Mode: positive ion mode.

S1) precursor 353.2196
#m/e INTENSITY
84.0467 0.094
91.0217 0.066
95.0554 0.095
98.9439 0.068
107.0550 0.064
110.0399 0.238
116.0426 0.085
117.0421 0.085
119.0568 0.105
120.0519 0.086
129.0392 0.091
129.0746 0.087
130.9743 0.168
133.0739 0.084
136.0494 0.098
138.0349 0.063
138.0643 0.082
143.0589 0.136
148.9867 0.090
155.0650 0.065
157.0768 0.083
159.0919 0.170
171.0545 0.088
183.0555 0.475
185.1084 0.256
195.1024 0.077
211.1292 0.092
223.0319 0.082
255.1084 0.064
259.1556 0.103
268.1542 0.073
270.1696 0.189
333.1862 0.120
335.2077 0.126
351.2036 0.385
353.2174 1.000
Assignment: Mass differences fit H2O to 335.2077. Low-mass fragments fit 159.0919 C10H11N2+. RT = 4.1 min

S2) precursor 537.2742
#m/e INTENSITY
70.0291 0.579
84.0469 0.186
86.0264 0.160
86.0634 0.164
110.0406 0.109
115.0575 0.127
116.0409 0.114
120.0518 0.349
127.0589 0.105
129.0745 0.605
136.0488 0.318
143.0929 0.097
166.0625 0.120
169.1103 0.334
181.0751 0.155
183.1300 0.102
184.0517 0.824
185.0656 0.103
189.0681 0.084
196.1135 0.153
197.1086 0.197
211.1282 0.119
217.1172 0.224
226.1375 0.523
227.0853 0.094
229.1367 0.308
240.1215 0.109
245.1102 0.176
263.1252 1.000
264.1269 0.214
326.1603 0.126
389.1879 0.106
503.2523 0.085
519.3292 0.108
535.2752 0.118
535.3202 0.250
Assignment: Low-mass fragments fit 143.0929 C5H11N4O+, 70.0291 C3H4NO+. RT = 4.2 min

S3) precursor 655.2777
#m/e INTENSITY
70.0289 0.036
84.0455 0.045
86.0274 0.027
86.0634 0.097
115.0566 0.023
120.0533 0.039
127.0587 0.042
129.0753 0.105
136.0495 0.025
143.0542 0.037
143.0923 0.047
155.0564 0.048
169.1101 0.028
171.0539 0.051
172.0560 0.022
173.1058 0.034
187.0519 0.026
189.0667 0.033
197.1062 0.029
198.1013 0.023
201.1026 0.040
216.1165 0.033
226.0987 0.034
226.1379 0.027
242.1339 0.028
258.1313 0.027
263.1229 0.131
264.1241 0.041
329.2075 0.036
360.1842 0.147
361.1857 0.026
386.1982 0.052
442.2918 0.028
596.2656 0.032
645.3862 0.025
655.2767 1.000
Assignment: Low-mass fragments fit 143.0923 C5H11N4O+, 70.0289 C3H4NO+. RT = 4.2 min

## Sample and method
Organism: Staphylococcus sp.
MS platform: impact HD
Preparation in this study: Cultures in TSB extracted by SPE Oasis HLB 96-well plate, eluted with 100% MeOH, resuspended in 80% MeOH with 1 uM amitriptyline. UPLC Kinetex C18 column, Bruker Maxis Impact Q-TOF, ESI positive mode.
Extract: SPE HLB, 100% MeOH elution
Material: culture extract of skin isolate
Setting: human skin isolate
Medium: TSB
Study: Human Skin Microbiome Isolates
Accession: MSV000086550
